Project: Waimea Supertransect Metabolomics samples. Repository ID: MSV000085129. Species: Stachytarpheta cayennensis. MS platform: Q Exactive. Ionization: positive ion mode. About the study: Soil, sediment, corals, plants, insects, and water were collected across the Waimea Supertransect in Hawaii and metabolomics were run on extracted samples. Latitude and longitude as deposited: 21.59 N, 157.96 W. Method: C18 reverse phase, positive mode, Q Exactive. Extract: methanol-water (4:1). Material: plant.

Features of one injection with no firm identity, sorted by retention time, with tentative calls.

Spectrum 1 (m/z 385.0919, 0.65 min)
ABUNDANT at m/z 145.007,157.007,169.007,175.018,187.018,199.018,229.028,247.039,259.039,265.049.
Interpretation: No annotation.

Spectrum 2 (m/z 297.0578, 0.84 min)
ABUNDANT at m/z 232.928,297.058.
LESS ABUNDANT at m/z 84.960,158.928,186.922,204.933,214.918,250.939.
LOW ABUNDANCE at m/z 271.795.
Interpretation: Composition C11H14NaO8+; not identified further. Another ion of the same compound would help confirm this.

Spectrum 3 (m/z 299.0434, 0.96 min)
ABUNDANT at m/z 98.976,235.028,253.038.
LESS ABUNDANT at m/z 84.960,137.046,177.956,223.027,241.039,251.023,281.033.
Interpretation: Losses from the precursor: H2O to 281.033, CH2O2 to 253.038, CH2O2 + H2O to 235.028. Fragments with one fitting formula: 137.046 C5H5N4O+.

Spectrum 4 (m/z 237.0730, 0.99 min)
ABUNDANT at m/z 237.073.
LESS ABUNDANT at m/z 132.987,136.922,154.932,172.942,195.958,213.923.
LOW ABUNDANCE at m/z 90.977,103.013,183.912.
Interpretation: Likely inorganic or metal-containing ion.

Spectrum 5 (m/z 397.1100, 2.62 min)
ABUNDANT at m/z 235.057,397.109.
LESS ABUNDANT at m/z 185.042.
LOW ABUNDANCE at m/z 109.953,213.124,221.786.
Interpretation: Tentatively Geniposidic acid, O=C(O)C1=COC(OC2OC(CO)C(O)C(O)C2O)C2C(CO)=CCC12 or a related isomer (C16H22O10, [M+Na]+).
Peak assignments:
- 397.109: C16H22NaO10+ precursor
- 235.057: C10H12NaO5+
- 185.042: C6H10NaO5+
Ranked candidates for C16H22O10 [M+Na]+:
- Geniposidic acid, O=C(O)C1=COC(OC2OC(CO)C(O)C(O)C2O)C2C(CO)=CCC12 41%
- CCCOC(=O)c1cc(O)c(O)c(OC2OC(CO)C(O)C(O)C2O)c1 13%
- CCCC(=O)Oc1cc(O)c(OC2OC(CO)C(O)C(O)C2O)c(O)c1 9%
- other 37%

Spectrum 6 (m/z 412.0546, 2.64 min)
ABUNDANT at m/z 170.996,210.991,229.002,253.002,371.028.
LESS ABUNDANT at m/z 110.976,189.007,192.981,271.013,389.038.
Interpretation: Candidate ion formulas, none certain: C13H18NO12S+ (81% of fragment height); C15H17F2KN3O4S+ (91% of fragment height).

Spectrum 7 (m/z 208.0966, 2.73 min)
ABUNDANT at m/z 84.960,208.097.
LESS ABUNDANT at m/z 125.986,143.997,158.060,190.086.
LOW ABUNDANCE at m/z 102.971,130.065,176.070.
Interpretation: Composition C11H14NO3+; not identified further.

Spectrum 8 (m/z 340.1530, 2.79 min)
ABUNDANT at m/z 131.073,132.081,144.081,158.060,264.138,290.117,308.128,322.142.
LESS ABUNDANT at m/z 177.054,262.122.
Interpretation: Ion C20H22NO4+, likely [M+H]+ of C20H21NO4; structure open. Class: Indoles and derivatives.
Peak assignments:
- 308.128: C19H18NO3+
- 264.138: C18H18NO+
- 262.122: C18H16NO+
- 177.054: C10H9O3+
- 158.060: C10H8NO+
- 144.081: C10H10N+
- 132.081: C9H10N+
- 131.073: C9H9N+•

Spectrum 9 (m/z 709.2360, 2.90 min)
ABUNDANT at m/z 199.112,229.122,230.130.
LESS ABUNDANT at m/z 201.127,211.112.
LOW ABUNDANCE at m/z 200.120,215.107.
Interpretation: Candidate ion formulas, none certain: C51H33O4+ (97% of fragment height).

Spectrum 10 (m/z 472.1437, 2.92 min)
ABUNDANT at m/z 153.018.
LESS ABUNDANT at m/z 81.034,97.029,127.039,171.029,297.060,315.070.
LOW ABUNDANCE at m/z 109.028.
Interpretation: Ion C20H26NO12+, likely [M+NH4]+ of C20H22O12; structure open.
Peak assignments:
- 297.060: C13H13O8+
- 171.029: C7H7O5+
- 153.018: C7H5O4+
- 127.039: C6H7O3+
- 109.028: C6H5O2+
- 97.029: C5H5O2+
- 81.034: C5H5O+
Ranked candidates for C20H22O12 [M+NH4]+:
- COc1cc(OC2OC(COC(=O)c3cc(O)c(O)c(O)c3)C(O)C(O)C2O)ccc1O 19%
- other 81%

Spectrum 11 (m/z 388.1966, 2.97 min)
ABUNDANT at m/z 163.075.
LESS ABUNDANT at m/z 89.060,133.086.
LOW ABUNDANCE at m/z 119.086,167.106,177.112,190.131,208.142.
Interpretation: Tentative composition C18H30NO8+. Another ion of the same compound would help confirm this.
Peak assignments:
- 163.075: C10H11O2+
- 133.086: C6H13O3+
- 119.086: C9H11+
- 89.060: C4H9O2+

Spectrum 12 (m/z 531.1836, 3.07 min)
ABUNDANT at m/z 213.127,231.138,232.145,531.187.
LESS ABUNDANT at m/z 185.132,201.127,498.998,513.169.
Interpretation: Tentative composition C25H32NaO11+.
Peak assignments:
- 531.187: C25H32NaO11+ precursor
- 232.145: C15H20O2+•
- 231.138: C15H19O2+
- 213.127: C15H17O+
- 201.127: C14H17O+
- 185.132: C14H17+

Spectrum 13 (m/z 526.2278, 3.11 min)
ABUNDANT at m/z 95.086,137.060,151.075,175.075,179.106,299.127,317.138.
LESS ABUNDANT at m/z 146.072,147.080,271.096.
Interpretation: Tentatively 4,7'-Epoxy-3'-methoxy-4',5,9,9'-lignanetetrol 9'-glucoside, COc1cc(C2Oc3c(O)cc(CCCO)cc3C2COC2OC(CO)C(O)C(O)C2O)ccc1O or a related isomer (C25H32O11, [M+NH4]+).
Peak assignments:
- 317.138: C18H21O5+
- 299.127: C18H19O4+
- 271.096: C16H15O4+
- 179.106: C11H15O2+
- 175.075: C11H11O2+
- 151.075: C9H11O2+
- 147.080: C10H11O+
- 146.072: C10H10O+•
- 137.060: C8H9O2+
- 95.086: C7H11+

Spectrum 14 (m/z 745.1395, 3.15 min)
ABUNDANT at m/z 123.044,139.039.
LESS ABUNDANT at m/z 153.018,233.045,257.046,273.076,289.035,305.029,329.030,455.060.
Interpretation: Ion C37H29O17+, likely [M+H]+ of C37H28O17; structure open.
Peak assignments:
- 455.060: C22H15O11+
- 329.030: C16H9O8+
- 305.029: C14H9O8+
- 289.035: C14H9O7+
- 273.076: C15H13O5+
- 257.046: C14H9O5+
- 233.045: C12H9O5+
- 153.018: C7H5O4+
- 139.039: C7H7O3+
- 123.044: C7H7O2+

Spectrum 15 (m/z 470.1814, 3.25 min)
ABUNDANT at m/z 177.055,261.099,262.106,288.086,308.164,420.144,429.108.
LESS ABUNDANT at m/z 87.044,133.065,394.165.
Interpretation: Composition C25H28NO8+; not identified further.
Peak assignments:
- 420.144: C24H22NO6+
- 394.165: C23H24NO5+
- 261.099: C14H15NO4+•
- 177.055: C10H9O3+
- 133.065: C9H9O+
- 87.044: C4H7O2+

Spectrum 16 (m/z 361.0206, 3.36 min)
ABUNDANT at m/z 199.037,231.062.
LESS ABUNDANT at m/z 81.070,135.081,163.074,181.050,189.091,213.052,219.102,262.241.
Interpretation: Fragments with one fitting formula: 135.081 C9H11O+, 81.070 C6H9+.

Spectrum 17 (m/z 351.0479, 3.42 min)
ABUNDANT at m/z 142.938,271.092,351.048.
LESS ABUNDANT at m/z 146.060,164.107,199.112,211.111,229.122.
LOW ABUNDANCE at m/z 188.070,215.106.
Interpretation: Losses from the precursor: SO3 to 271.092.

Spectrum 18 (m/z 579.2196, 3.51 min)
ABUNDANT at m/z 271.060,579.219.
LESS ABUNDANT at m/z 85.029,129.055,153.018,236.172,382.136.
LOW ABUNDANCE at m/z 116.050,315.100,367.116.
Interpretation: Fragments with one fitting formula: 129.055 C6H9O3+, 116.050 C8H6N+, 85.029 C4H5O2+.

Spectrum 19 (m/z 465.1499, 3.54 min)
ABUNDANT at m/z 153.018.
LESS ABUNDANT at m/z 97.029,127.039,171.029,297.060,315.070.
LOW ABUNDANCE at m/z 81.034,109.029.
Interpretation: Fragments with one fitting formula: 127.039 C6H7O3+, 97.029 C5H5O2+. Candidate ion formulas, none certain: C19H30O11P+ (100% of fragment height).

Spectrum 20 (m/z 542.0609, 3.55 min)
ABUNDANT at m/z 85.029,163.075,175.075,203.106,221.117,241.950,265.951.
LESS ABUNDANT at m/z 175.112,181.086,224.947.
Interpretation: Fragments with one fitting formula: 85.029 C4H5O2+.

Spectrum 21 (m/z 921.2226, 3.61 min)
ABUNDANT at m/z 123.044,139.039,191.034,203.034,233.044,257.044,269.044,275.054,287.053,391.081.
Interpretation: Fragments with one fitting formula: 139.039 C7H7O3+, 123.044 C7H7O2+.

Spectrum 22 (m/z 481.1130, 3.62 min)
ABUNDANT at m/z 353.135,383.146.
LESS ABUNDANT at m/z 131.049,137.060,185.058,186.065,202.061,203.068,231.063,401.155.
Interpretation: Unassigned.

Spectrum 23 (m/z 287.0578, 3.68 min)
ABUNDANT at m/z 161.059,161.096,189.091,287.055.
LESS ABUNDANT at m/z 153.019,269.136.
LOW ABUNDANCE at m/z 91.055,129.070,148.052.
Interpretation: Tentative composition C12H15O6S+.
Peak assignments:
- 287.055: C12H15O6S+ precursor
- 189.091: C12H13O2+
- 161.096: C11H13O+
- 161.059: C10H9O2+
- 153.019: C7H5O4+
- 91.055: C7H7+

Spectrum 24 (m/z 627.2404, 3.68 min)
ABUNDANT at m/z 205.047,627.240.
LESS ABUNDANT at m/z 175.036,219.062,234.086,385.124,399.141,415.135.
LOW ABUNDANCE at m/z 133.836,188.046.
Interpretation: Tentatively COc1cc(C(O)C(CO)Oc2ccc(C(O)C(CO)Oc3c(OC)cc(CCCO)cc3OC)cc2OC)ccc1O or a related isomer (C31H40O12, [M+Na]+).
Peak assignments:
- 627.240: C31H40NaO12+ precursor
- 399.141: C20H24NaO7+
- 234.086: C11H15NaO4+•
- 219.062: C10H12NaO4+
- 205.047: C9H10NaO4+
- 175.036: C8H8NaO3+
Ranked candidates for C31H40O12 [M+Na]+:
- COc1cc(C(O)C(CO)Oc2ccc(C(O)C(CO)Oc3c(OC)cc(CCCO)cc3OC)cc2OC)ccc1O 41%
- other 59%

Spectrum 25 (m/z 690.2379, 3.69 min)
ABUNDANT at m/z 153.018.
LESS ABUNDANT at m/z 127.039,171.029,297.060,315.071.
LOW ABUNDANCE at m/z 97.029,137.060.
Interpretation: Tentatively COc1cc(C2OCC3C(c4ccc(OC5OC(COC(=O)c6cc(O)c(O)c(O)c6)C(O)C(O)C5O)c(OC)c4)OCC23)ccc1O or a related isomer (C33H36O15, [M+NH4]+). Class: Lignan glycosides.
Peak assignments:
- 315.071: C13H15O9+
- 171.029: C7H7O5+
- 153.018: C7H5O4+
- 137.060: C8H9O2+
- 127.039: C6H7O3+
- 97.029: C5H5O2+

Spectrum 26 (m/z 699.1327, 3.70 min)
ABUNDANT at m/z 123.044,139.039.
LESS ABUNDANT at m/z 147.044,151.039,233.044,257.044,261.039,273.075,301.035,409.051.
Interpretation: Fragments with one fitting formula: 139.039 C7H7O3+, 123.044 C7H7O2+.

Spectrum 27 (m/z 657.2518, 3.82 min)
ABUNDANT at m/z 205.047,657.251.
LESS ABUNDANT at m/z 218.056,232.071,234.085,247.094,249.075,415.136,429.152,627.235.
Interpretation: Ion C32H42NaO13+, likely [M+Na]+ of C32H42O13; structure open.
Peak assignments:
- 657.251: C32H42NaO13+ precursor
- 429.152: C21H26NaO8+
- 415.136: C20H24NaO8+
- 247.094: C12H16NaO4+
- 232.071: C11H13NaO4+•
- 205.047: C9H10NaO4+
Ranked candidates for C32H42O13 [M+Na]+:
- COc1cc(C(O)C(CO)Oc2c(OC)cc(C(O)C(CO)Oc3c(OC)cc(CCCO)cc3OC)cc2OC)ccc1O (in silico) 13%
- other 87%

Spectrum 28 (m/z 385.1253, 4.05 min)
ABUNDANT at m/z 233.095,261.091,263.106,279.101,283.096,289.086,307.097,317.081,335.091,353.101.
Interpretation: Likely calcium adduct ion: CaC15H25N2O7+.

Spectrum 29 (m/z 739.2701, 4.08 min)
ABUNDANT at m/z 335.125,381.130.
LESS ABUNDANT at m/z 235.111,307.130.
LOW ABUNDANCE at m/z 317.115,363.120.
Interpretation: Candidate ion formulas, none certain: C40H44NaO12+ (91% of fragment height).

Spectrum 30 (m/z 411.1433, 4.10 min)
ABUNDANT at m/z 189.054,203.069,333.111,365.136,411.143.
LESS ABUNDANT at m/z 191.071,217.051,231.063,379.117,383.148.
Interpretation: Composition C23H23O7+; not identified further.

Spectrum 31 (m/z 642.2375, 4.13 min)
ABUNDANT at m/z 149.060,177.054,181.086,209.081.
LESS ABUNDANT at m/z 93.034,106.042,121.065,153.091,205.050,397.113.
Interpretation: Tentative composition C29H40NO15+.
Peak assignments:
- 397.113: C18H21O10+
- 209.081: C11H13O4+
- 205.050: C11H9O4+
- 181.086: C10H13O3+
- 177.054: C10H9O3+
- 153.091: C9H13O2+
- 149.060: C9H9O2+
- 121.065: C8H9O+
- 106.042: C7H6O+•
- 93.034: C6H5O+

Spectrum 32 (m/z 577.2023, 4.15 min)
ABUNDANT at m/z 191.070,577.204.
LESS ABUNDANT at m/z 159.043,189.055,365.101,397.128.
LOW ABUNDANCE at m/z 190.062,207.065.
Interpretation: Ion C30H34NaO10+, likely [M+Na]+ of C30H34O10; structure open. Another ion of the same compound would help confirm this.
Peak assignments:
- 577.204: C30H34NaO10+ precursor
- 365.101: C19H18NaO6+
- 207.065: C11H11O4+
- 191.070: C11H11O3+
- 189.055: C11H9O3+

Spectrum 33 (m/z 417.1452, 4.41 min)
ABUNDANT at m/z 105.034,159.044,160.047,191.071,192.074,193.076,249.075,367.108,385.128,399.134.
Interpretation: Tentative composition C22H23O8+. The selected precursor is its M+2 isotope peak.

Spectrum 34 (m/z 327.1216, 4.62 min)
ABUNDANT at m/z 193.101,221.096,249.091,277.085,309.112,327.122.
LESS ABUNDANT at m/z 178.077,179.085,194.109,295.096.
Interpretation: Tentative composition C19H19O5+.
Peak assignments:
- 327.122: C19H19O5+ precursor
- 309.112: C19H17O4+
- 277.085: C18H13O3+
- 249.091: C17H13O2+
- 221.096: C16H13O+
- 194.109: C15H14+•
- 193.101: C15H13+
- 179.085: C14H11+
- 178.077: C14H10+•
